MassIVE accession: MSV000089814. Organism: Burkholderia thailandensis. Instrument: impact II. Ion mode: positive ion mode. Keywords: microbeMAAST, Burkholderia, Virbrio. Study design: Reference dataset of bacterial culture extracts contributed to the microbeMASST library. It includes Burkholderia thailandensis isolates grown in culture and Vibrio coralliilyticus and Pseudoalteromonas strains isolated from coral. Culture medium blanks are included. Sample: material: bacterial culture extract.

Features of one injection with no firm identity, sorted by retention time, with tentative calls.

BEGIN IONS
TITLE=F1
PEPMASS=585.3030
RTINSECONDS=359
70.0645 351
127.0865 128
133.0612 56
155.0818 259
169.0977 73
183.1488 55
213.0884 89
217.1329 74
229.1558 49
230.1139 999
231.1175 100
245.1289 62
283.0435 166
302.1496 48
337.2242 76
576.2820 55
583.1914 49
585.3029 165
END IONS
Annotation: Fragments with one fitting formula: 169.0977 C8H13N2O2+, 155.0818 C7H11N2O2+, 127.0865 C6H11N2O+. No formula scored well. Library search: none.

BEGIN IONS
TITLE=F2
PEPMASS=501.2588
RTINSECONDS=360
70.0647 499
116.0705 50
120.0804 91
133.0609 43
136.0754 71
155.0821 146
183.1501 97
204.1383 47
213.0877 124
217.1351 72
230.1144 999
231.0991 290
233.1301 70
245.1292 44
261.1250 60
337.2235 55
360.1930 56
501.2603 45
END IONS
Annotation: Fragments with one fitting formula: 155.0821 C7H11N2O2+, 136.0754 C8H10NO+, 120.0804 C8H10N+, 70.0647 C4H8N+. Commonly read as 70.0647 (proline immonium), though other structures fit. No formula scored well. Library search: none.

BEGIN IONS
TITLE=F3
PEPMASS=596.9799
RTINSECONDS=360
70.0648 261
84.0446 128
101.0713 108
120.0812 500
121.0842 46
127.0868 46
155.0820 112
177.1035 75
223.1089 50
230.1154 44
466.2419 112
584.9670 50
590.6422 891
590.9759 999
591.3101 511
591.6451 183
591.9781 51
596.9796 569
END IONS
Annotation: Fragments with one fitting formula: 155.0820 C7H11N2O2+, 120.0812 C8H10N+, 101.0713 C4H9N2O+, 84.0446 C4H6NO+, 70.0648 C4H8N+. Commonly read as 120.0812 (phenylalanine immonium), 70.0648 (proline immonium), though other structures fit. No formula scored well. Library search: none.

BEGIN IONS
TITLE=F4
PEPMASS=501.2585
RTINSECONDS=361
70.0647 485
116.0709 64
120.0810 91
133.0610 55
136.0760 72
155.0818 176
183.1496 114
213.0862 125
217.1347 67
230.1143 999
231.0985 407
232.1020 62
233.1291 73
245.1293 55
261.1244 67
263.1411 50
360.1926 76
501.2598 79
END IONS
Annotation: Fragments with one fitting formula: 155.0818 C7H11N2O2+, 136.0760 C8H10NO+, 120.0810 C8H10N+, 116.0709 C5H10NO2+, 70.0647 C4H8N+. Commonly read as 70.0647 (proline immonium), though other structures fit. No formula scored well. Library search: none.

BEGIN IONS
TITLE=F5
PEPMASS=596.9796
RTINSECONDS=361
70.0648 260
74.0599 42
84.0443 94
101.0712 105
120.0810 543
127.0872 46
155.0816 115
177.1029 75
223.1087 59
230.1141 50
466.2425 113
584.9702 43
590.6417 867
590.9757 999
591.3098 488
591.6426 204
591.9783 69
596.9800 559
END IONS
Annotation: Fragments with one fitting formula: 155.0816 C7H11N2O2+, 120.0810 C8H10N+, 101.0712 C4H9N2O+, 84.0443 C4H6NO+, 70.0648 C4H8N+. Commonly read as 120.0810 (phenylalanine immonium), 70.0648 (proline immonium), though other structures fit. No formula scored well. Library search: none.

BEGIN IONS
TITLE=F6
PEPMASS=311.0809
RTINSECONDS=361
92.0493 193 C6H6N+
108.0446 418 C6H6NO+
128.1436 172
141.0532 43
154.0613 55 C6H8N3O2+ (loss of C6H7NO2S)
156.0126 169
156.0778 611
157.0810 68
173.0596 71
245.1060 36
263.0836 52
294.2071 151
295.1095 49
309.0862 78
311.0819 999 precursor
END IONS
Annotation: [M+H]+ of C12H14N4O4S; a weak lead is Sulfadimethoxine, COc1cc(NS(=O)(=O)c2ccc(N)cc2)nc(OC)n1 or something close to it.
Possible structures for C12H14N4O4S [M+H]+ (probability): 0.44 Sulfadimethoxine, COc1cc(NS(=O)(=O)c2ccc(N)cc2)nc(OC)n1; 0.12 Sulfadoxine, COc1ncnc(NS(=O)(=O)c2ccc(N)cc2)c1OC; 0.09 sulphamoprine, COc1cc(OC)nc(NS(=O)(=O)c2ccc(N)cc2)n1; 0.35 not listed

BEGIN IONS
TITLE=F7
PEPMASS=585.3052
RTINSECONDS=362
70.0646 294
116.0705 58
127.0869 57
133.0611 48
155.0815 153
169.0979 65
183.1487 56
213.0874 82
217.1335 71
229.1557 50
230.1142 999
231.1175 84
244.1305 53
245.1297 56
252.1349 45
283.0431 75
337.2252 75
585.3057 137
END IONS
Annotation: Fragments with one fitting formula: 155.0815 C7H11N2O2+, 127.0869 C6H11N2O+, 116.0705 C5H10NO2+, 70.0646 C4H8N+. Commonly read as 70.0646 (proline immonium), though other structures fit. No formula scored well. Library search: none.

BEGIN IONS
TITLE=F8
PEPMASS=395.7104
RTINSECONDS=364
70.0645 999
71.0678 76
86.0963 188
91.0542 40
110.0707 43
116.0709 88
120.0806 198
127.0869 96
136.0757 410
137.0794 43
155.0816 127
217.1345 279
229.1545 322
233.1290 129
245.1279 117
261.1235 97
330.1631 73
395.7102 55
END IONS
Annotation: Fragments with one fitting formula: 155.0816 C7H11N2O2+, 136.0757 C8H10NO+, 127.0869 C6H11N2O+, 120.0806 C8H10N+, 116.0709 C5H10NO2+, 86.0963 C5H12N+, 70.0645 C4H8N+. Commonly read as 136.0757 (tyrosine immonium), 120.0806 (phenylalanine immonium), 86.0963 (leucine or isoleucine immonium), though other structures fit. No formula scored well. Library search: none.

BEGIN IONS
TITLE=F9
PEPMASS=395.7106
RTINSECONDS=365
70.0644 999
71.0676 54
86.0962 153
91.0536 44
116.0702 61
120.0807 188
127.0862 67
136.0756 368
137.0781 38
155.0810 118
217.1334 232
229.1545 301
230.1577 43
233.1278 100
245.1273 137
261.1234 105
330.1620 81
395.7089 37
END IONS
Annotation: Fragments with one fitting formula: 136.0756 C8H10NO+, 127.0862 C6H11N2O+, 120.0807 C8H10N+, 116.0702 C5H10NO2+, 86.0962 C5H12N+. Commonly read as 136.0756 (tyrosine immonium), 120.0807 (phenylalanine immonium), 86.0962 (leucine or isoleucine immonium), though other structures fit. No formula scored well. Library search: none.

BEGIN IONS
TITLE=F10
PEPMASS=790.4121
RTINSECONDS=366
70.0644 187 C4H8N+
120.0805 176 C8H10N+
136.0754 158 C8H10NO+
155.0813 209 C7H11N2O2+
217.1333 101 C13H17N2O+
229.1544 859 C11H21N2O3+
230.1575 99
233.1283 273 C13H17N2O2+
245.1280 121 C14H17N2O2+
261.1230 302 C14H17N2O3+
286.1756 440 C13H24N3O4+
287.1788 60
337.2234 68 C17H29N4O3+
383.2282 687
384.2312 133
390.1803 75 C23H24N3O3+
408.1910 67 C23H26N3O4+
790.4103 999 precursor
END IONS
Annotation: [M+H]+ of C41H55N7O9; probably CCC(C)C(NC(=O)C1CCCN1C(=O)CNC(=O)C1CCCN1C(=O)C(Cc1ccccc1)NC(=O)C1CCCN1C(=O)C(N)Cc1ccc(O)cc1)C(=O)O or a near isomer.
Possible structures for C41H55N7O9 [M+H]+ (probability): 0.73 CCC(C)C(NC(=O)C1CCCN1C(=O)CNC(=O)C1CCCN1C(=O)C(Cc1ccccc1)NC(=O)C1CCCN1C(=O)C(N)Cc1ccc(O)cc1)C(=O)O; 0.27 not listed

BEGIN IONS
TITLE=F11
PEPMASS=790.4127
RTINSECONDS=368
70.0643 180 C4H8N+
120.0802 177 C8H10N+
136.0752 155 C8H10NO+
155.0811 200 C7H11N2O2+
217.1328 101 C13H17N2O+
229.1542 805 C11H21N2O3+
230.1573 97
233.1279 265 C13H17N2O2+
245.1280 121 C14H17N2O2+
261.1228 290 C14H17N2O3+
286.1755 418 C13H24N3O4+
287.1786 59
337.2225 62
383.2278 663
384.2310 136
390.1801 75
408.1910 67 C23H26N3O4+
790.4102 999 precursor
END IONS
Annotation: [M+H]+ of C41H55N7O9; probably CCC(C)C(NC(=O)C1CCCN1C(=O)CNC(=O)C1CCCN1C(=O)C(Cc1ccccc1)NC(=O)C1CCCN1C(=O)C(N)Cc1ccc(O)cc1)C(=O)O or a near isomer.
Possible structures for C41H55N7O9 [M+H]+ (probability): 0.73 CCC(C)C(NC(=O)C1CCCN1C(=O)CNC(=O)C1CCCN1C(=O)C(Cc1ccccc1)NC(=O)C1CCCN1C(=O)C(N)Cc1ccc(O)cc1)C(=O)O; 0.27 not listed

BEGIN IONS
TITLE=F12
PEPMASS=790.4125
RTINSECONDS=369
70.0644 174 C4H8N+
120.0804 163 C8H10N+
136.0754 140 C8H10NO+
155.0812 188 C7H11N2O2+
217.1333 95 C13H17N2O+
229.1545 751 C11H21N2O3+
230.1578 97
233.1283 248 C13H17N2O2+
245.1282 112 C14H17N2O2+
261.1231 273 C14H17N2O3+
286.1759 398 C13H24N3O4+
287.1791 54
337.2236 64 C17H29N4O3+
383.2285 630
384.2317 125
390.1806 74 C23H24N3O3+
408.1915 61 C23H26N3O4+
790.4120 999 precursor
END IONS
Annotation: [M+H]+ of C41H55N7O9; probably CCC(C)C(NC(=O)C1CCCN1C(=O)CNC(=O)C1CCCN1C(=O)C(Cc1ccccc1)NC(=O)C1CCCN1C(=O)C(N)Cc1ccc(O)cc1)C(=O)O or a near isomer.
Possible structures for C41H55N7O9 [M+H]+ (probability): 0.73 CCC(C)C(NC(=O)C1CCCN1C(=O)CNC(=O)C1CCCN1C(=O)C(Cc1ccccc1)NC(=O)C1CCCN1C(=O)C(N)Cc1ccc(O)cc1)C(=O)O; 0.27 not listed

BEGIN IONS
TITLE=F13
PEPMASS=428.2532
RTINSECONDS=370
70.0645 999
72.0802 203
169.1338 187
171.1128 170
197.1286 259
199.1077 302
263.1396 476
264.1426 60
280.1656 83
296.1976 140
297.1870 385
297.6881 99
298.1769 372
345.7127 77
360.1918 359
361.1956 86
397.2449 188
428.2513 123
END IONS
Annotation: Fragments with one fitting formula: 171.1128 C8H15N2O2+, 169.1338 C9H17N2O+, 72.0802 C4H10N+, 70.0645 C4H8N+. Commonly read as 70.0645 (proline immonium), though other structures fit. No formula scored well. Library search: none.

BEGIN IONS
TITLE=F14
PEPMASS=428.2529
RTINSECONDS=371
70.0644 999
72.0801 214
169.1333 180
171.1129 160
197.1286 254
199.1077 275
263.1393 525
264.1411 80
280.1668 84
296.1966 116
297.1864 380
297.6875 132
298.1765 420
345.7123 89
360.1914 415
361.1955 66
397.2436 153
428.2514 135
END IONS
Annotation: Fragments with one fitting formula: 171.1129 C8H15N2O2+, 169.1333 C9H17N2O+. No formula scored well. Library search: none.

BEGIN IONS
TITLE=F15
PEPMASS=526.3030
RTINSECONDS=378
70.0648 365 C4H8N+
86.0963 110 C5H12N+
116.0708 107 C5H10NO2+
130.0650 78 C9H8N+
144.0811 171 C10H10N+
158.0846 184 C10H10N2+•
171.0916 520 C11H11N2+
181.0974 215 C9H13N2O2+
199.0865 74 C12H11N2O+
215.1390 342 C10H19N2O3+
227.1545 493 C15H19N2+
229.1564 67
268.1455 100 C18H20O2+•
284.1763 87 C17H22N3O+
312.1716 194 C18H22N3O2+
360.1924 102 C19H26N3O4+ (loss of C9H14N2O)
395.2313 161 C22H29N5O2+•
526.3025 999 precursor
END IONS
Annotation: Best ion formula, uncertain: C28H40N5O5+.
Possible structures for C28H39N5O5 [M+H]+ (probability): 0.11 CC(C)CC1NC(C(=O)NCC(=O)N2CCCC2C(=O)NC(C(=O)O)C(C)C)Cc2c[nH]c3cccc1c23 (in silico); 0.89 not listed

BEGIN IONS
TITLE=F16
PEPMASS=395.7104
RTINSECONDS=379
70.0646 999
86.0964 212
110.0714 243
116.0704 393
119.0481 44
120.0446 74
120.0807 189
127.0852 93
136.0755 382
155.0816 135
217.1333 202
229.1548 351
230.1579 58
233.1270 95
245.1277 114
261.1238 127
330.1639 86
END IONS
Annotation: Fragments with one fitting formula: 155.0816 C7H11N2O2+, 136.0755 C8H10NO+, 120.0807 C8H10N+, 116.0704 C5H10NO2+, 110.0714 C5H8N3+, 86.0964 C5H12N+, 70.0646 C4H8N+. Commonly read as 136.0755 (tyrosine immonium), 120.0807 (phenylalanine immonium), 110.0714 (histidine immonium), though other structures fit. No formula scored well. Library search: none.

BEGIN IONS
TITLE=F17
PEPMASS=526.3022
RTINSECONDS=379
70.0646 428 C4H8N+
86.0960 164 C5H12N+
116.0703 92 C5H10NO2+
144.0815 211 C10H10N+
158.0839 221 C10H10N2+•
171.0917 653 C11H11N2+
172.0955 55
181.0973 236 C9H13N2O2+
199.0872 78 C12H11N2O+
215.1395 443 C10H19N2O3+
227.1545 530 C15H19N2+
228.1572 88
268.1456 94 C18H20O2+•
284.1760 116 C17H22N3O+
312.1707 242 C18H22N3O2+
395.2293 160 C19H31N4O5+ (loss of C9H9N)
413.2216 66 C27H29N2O2+ (loss of CH11N3O3)
526.3019 999 precursor
END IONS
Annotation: Best ion formula, uncertain: C28H40N5O5+.
Possible structures for C28H39N5O5 [M+H]+ (probability): 0.11 CC(C)CC1NC(C(=O)NCC(=O)N2CCCC2C(=O)NC(C(=O)O)C(C)C)Cc2c[nH]c3cccc1c23 (in silico); 0.89 not listed

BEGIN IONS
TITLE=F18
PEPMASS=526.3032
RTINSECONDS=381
70.0647 419 C4H8N+
86.0963 146 C5H12N+
144.0809 232 C10H10N+
158.0845 309 C10H10N2+•
171.0918 736 C11H11N2+
172.0955 99
181.0974 299 C9H13N2O2+
199.0873 102 C12H11N2O+
215.1392 490 C10H19N2O3+
227.1542 740 C15H19N2+
228.1584 103
235.1195 96 C11H15N4O2+
267.1493 86 C17H19N2O+
268.1436 125 C16H18N3O+
312.1714 218 C18H22N3O2+
395.2287 217 C19H31N4O5+ (loss of C9H9N)
413.2182 76 C22H29N4O4+ (loss of C6H11NO)
526.3024 999 precursor
END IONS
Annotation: Best ion formula, uncertain: C28H40N5O5+.
Possible structures for C28H39N5O5 [M+H]+ (probability): 0.11 CC(C)CC1NC(C(=O)NCC(=O)N2CCCC2C(=O)NC(C(=O)O)C(C)C)Cc2c[nH]c3cccc1c23 (in silico); 0.89 not listed

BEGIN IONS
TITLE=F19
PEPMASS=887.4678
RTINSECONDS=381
70.0645 74 C4H8N+
120.0805 83 C8H10N+
136.0756 70 C8H10NO+
155.0815 103 C7H11N2O2+
183.1492 128 C10H19N2O+
211.1446 108 C11H19N2O2+
233.1287 131 C13H17N2O2+
245.1284 82 C14H17N2O2+
252.1345 120 C12H18N3O3+
261.1239 172 C14H17N2O3+
268.1657 67 C13H22N3O3+
337.2237 528 C17H29N4O3+
338.2264 102
365.2185 534
366.2220 115
480.2827 240 C23H38N5O6+
481.2845 64
887.4639 999 precursor
END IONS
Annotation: C46H63N8O10+; most likely C46H62N8O10 as [M+H]+. No structure assigned. Likely class: Carboxylic acids and derivatives.
Possible structures for C46H62N8O10 [M+H]+ (probability): 0.30 CCC(C)C(NC(=O)C1CCCN1C(=O)CNC(=O)C1CCCN1C(=O)C(Cc1ccccc1)NC(=O)C1CCCN1C(=O)C(N)Cc1ccc(O)cc1)C(=O)N1CCCC1C(=O)O; 0.03 CC(C)CC(NC(=O)C1CCCN1C(=O)CNC(=O)C1CCCN1C(=O)C(Cc1ccccc1)NC(=O)C1CCCN1C(=O)C(N)Cc1ccc(O)cc1)C(=O)N1CCCC1C(=O)O (in silico); 0.67 not listed

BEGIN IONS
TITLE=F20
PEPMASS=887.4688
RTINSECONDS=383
70.0648 67 C4H8N+
120.0805 64 C8H10N+
155.0814 93 C7H11N2O2+
183.1489 125 C10H19N2O+
211.1438 100 C11H19N2O2+
233.1287 122 C13H17N2O2+
245.1285 68 C14H17N2O2+
252.1342 122 C12H18N3O3+
261.1232 149 C14H17N2O3+
268.1658 59 C13H22N3O3+
326.2077 63
337.2232 491
338.2265 81
365.2180 535
366.2208 103
480.2817 248
481.2850 68
887.4630 999 precursor
END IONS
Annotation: C46H63N8O10+; most likely C46H62N8O10 as [M+H]+. No structure assigned. Likely class: Carboxylic acids and derivatives.
Possible structures for C46H62N8O10 [M+H]+ (probability): 0.30 CCC(C)C(NC(=O)C1CCCN1C(=O)CNC(=O)C1CCCN1C(=O)C(Cc1ccccc1)NC(=O)C1CCCN1C(=O)C(N)Cc1ccc(O)cc1)C(=O)N1CCCC1C(=O)O; 0.03 CC(C)CC(NC(=O)C1CCCN1C(=O)CNC(=O)C1CCCN1C(=O)C(Cc1ccccc1)NC(=O)C1CCCN1C(=O)C(N)Cc1ccc(O)cc1)C(=O)N1CCCC1C(=O)O (in silico); 0.67 not listed

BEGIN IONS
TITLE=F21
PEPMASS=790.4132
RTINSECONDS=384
70.0645 178 C4H8N+
120.0807 161 C8H10N+
136.0758 119 C8H10NO+
155.0813 198 C7H11N2O2+
183.1502 67
197.1279 60 C10H17N2O2+
217.1333 86 C13H17N2O+
229.1547 794 C11H21N2O3+
230.1578 104
233.1287 193 C13H17N2O2+
245.1291 108 C14H17N2O2+
261.1233 233 C14H17N2O3+
268.1660 71 C13H22N3O3+
286.1766 309
383.2295 451 C18H31N4O5+
384.2318 84
787.4493 59
790.4112 999 precursor
END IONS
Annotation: [M+H]+ of C41H55N7O9; probably CCC(C)C(NC(=O)C1CCCN1C(=O)CNC(=O)C1CCCN1C(=O)C(Cc1ccccc1)NC(=O)C1CCCN1C(=O)C(N)Cc1ccc(O)cc1)C(=O)O or a near isomer.
Possible structures for C41H55N7O9 [M+H]+ (probability): 0.73 CCC(C)C(NC(=O)C1CCCN1C(=O)CNC(=O)C1CCCN1C(=O)C(Cc1ccccc1)NC(=O)C1CCCN1C(=O)C(N)Cc1ccc(O)cc1)C(=O)O; 0.27 not listed

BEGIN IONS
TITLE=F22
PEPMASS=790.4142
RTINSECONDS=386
70.0647 200 C4H8N+
120.0808 158 C8H10N+
136.0754 103 C8H10NO+
155.0818 199 C7H11N2O2+
183.1493 68 C10H19N2O+
217.1335 103 C13H17N2O+
229.1551 693 C11H21N2O3+
230.1588 100
233.1288 200 C13H17N2O2+
245.1281 102 C14H17N2O2+
261.1238 204 C14H17N2O3+
286.1764 293
326.2073 69 C16H28N3O4+
348.1664 64
383.2300 391
384.2336 73
787.4514 81
790.4106 999 precursor
END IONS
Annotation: [M+H]+ of C41H55N7O9; probably CCC(C)C(NC(=O)C1CCCN1C(=O)CNC(=O)C1CCCN1C(=O)C(Cc1ccccc1)NC(=O)C1CCCN1C(=O)C(N)Cc1ccc(O)cc1)C(=O)O or a near isomer.
Possible structures for C41H55N7O9 [M+H]+ (probability): 0.72 CCC(C)C(NC(=O)C1CCCN1C(=O)CNC(=O)C1CCCN1C(=O)C(Cc1ccccc1)NC(=O)C1CCCN1C(=O)C(N)Cc1ccc(O)cc1)C(=O)O; 0.28 not listed

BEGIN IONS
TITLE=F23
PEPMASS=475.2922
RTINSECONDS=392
70.0643 124 C4H8N+
86.0959 39
101.0230 99 C4H5O3+
110.0712 244 C5H8N3+
116.0701 75 C5H10NO2+
118.0652 29
162.1018 43 C9H12N3+
166.0607 41 C7H8N3O2+
207.1253 71
229.1543 37
235.1191 999 C11H15N4O2+
236.1220 130
475.2906 904 precursor
END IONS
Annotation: Best ion formula, uncertain: C25H39N4O5+. The call may need more than this one scan.

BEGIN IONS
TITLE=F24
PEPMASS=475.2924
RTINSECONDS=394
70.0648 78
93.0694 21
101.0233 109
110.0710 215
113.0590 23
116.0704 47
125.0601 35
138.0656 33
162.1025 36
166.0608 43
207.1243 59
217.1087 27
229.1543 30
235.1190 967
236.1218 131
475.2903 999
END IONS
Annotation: Fragments with one fitting formula: 110.0710 C5H8N3+, 101.0233 C4H5O3+, 70.0648 C4H8N+. Commonly read as 110.0710 (histidine immonium), though other structures fit. Ranked ion formulas (unconfirmed): C25H39N4O5+ (88% of fragment height). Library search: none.

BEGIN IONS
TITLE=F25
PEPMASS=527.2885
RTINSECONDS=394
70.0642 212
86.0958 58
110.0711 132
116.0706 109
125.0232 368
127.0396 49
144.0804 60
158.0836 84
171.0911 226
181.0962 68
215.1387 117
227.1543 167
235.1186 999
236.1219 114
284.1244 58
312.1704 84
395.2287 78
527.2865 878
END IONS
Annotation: Fragments with one fitting formula: 171.0911 C11H11N2+, 144.0804 C10H10N+, 125.0232 C6H5O3+, 116.0706 C5H10NO2+, 110.0711 C5H8N3+. No formula scored well. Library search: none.
